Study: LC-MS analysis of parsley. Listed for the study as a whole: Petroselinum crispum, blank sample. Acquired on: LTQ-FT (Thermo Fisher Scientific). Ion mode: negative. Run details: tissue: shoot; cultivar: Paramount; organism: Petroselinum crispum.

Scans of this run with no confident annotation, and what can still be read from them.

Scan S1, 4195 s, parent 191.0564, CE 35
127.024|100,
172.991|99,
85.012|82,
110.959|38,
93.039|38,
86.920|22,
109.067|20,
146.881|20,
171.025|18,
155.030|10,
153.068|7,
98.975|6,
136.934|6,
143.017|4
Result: Ion formula probably C7H11O6-. A better scan would help confirm this. Much of the strong signal is not assigned to this ion.

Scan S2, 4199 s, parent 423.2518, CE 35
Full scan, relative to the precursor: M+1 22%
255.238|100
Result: Ion formula probably C20H40O7P-.

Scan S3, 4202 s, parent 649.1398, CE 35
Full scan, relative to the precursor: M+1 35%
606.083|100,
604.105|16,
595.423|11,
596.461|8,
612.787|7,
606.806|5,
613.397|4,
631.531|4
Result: Ranked ion formulas (unconfirmed): C22H34O20P-, score 0.10.

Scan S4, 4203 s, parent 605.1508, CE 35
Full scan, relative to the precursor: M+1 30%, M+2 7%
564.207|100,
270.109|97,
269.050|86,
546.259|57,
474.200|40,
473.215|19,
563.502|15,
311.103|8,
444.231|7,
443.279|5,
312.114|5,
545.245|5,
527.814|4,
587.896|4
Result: Ion formula probably C28H29O15-. A better scan would help confirm this. Much of the strong signal is not assigned to this ion.

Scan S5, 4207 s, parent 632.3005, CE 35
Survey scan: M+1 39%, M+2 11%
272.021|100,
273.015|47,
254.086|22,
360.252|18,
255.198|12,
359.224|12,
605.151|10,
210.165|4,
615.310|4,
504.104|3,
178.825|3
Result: Ranked ion formulas (unconfirmed): C32H46N3O8S-, score 0.12.

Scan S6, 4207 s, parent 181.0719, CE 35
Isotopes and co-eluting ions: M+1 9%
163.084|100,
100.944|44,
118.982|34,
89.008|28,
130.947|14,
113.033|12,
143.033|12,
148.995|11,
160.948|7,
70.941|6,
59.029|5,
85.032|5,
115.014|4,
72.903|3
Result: Ion formula probably C6H13O6-. A better scan would help confirm this. Much of the strong signal is not assigned to this ion.

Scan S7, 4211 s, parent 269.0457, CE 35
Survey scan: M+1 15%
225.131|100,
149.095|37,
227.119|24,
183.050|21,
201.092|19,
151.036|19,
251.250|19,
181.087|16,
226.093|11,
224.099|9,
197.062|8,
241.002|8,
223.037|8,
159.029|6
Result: Ion formula probably C15H9O5-. Much of the strong signal is not assigned to this ion.

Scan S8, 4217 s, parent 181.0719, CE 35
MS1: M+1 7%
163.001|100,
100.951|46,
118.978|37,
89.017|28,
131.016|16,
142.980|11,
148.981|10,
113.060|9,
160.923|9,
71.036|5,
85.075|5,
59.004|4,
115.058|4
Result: Ion formula probably C6H13O6-. A better scan would help confirm this. Much of the strong signal is not assigned to this ion.

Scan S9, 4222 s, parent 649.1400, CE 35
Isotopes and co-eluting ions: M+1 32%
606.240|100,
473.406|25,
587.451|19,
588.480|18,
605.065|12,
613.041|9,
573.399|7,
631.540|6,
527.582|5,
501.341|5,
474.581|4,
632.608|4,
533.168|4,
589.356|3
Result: Ion formula probably C29H29O17-. Much of the strong signal is not assigned to this ion.

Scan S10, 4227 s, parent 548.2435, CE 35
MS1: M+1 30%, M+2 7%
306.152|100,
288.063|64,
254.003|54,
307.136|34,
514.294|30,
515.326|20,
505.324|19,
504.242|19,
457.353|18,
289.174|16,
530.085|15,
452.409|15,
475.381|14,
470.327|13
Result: Ranked ion formulas (unconfirmed): C27H38N3O7S-, score 0.28.

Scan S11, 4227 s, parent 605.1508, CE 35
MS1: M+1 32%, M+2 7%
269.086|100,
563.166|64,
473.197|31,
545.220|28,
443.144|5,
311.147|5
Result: Ion formula probably C28H29O15-. A better scan would help confirm this. Much of the strong signal is not assigned to this ion.

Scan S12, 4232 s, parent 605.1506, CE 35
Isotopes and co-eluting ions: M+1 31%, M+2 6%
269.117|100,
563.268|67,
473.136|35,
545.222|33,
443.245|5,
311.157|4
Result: Ion formula probably C28H29O15-. A better scan would help confirm this. Much of the strong signal is not assigned to this ion.

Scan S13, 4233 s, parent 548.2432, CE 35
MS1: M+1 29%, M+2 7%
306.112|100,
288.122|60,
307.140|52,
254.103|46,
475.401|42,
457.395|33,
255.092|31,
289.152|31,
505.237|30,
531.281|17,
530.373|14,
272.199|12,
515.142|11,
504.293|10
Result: Ranked ion formulas (unconfirmed): C27H38N3O7S-, score 0.09. Mass differences fit HNCO to 505.237.

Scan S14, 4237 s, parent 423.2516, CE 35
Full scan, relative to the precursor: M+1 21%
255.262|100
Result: Ion formula probably C20H40O7P-. A better scan would help confirm this. Much of the strong signal is not assigned to this ion.

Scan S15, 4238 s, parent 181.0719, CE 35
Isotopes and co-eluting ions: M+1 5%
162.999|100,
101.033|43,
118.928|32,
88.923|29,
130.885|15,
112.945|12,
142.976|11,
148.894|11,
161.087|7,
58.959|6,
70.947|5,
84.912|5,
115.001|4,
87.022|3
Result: Ion formula probably C6H13O6-. A better scan would help confirm this. Much of the strong signal is not assigned to this ion.

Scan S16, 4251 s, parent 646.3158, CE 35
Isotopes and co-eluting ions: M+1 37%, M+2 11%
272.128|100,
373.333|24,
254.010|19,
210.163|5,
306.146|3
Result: No annotation.

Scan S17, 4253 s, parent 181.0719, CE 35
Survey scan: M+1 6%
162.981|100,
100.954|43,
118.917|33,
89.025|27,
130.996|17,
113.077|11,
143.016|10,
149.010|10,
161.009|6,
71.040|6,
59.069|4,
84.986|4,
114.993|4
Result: Ion formula probably C6H13O6-. Much of the strong signal is not assigned to this ion.

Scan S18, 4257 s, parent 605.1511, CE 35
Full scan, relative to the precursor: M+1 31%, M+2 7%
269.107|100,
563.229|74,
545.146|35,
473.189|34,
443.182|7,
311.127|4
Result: Ion formula probably C28H29O15-. A better scan would help confirm this. Much of the strong signal is not assigned to this ion.

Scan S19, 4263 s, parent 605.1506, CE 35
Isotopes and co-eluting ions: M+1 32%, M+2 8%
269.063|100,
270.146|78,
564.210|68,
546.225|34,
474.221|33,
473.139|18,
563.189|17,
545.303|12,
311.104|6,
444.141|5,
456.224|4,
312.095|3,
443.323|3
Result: Ion formula probably C28H29O15-. A better scan would help confirm this. Much of the strong signal is not assigned to this ion.

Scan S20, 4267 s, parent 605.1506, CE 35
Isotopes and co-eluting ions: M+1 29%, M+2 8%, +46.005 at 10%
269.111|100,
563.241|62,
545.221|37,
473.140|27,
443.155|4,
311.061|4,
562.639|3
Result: Ion formula probably C28H29O15-. A better scan would help confirm this. Much of the strong signal is not assigned to this ion.

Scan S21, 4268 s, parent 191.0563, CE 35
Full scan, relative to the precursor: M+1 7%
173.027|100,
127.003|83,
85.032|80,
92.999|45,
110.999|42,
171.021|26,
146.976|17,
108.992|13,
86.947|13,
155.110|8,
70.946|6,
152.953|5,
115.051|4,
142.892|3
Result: Ion formula probably C7H11O6-. Much of the strong signal is not assigned to this ion.

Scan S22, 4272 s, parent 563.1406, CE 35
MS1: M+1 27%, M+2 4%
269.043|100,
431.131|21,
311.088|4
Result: Ion formula probably C26H27O14-. A better scan would help confirm this.

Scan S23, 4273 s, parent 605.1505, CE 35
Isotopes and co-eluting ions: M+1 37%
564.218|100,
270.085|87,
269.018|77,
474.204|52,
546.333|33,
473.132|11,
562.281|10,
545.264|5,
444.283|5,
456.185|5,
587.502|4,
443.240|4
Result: Ion formula probably C28H29O15-. A better scan would help confirm this. Much of the strong signal is not assigned to this ion.

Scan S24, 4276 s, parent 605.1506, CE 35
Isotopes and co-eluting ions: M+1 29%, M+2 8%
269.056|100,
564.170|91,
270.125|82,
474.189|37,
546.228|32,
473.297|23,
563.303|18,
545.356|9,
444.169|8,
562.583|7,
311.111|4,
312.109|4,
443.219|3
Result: Ion formula probably C28H29O15-. A better scan would help confirm this. Much of the strong signal is not assigned to this ion.

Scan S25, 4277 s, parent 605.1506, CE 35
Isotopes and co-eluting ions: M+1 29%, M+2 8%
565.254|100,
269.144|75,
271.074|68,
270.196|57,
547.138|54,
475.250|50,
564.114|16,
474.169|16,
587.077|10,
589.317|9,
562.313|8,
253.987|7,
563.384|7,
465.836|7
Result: Ion formula probably C28H29O15-. A better scan would help confirm this. Much of the strong signal is not assigned to this ion.

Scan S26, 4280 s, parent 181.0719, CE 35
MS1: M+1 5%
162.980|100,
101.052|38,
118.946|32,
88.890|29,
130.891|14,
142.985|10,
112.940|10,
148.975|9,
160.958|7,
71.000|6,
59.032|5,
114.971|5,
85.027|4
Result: Ion formula probably C6H13O6-. Much of the strong signal is not assigned to this ion.

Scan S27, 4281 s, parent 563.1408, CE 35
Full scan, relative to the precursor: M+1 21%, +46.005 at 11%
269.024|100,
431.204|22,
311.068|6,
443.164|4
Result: Ion formula probably C26H27O14-. (p = 0.66)

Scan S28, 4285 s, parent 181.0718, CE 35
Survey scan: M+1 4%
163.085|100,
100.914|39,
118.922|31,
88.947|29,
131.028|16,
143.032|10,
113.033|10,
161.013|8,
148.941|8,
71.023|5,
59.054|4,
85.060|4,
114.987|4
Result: Ion formula probably C6H13O6-. Much of the strong signal is not assigned to this ion.

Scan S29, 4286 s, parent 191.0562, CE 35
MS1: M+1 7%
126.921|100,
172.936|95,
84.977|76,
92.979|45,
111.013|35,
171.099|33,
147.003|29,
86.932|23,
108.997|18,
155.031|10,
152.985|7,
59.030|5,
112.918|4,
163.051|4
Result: Ion formula probably C7H11O6-. Much of the strong signal is not assigned to this ion.
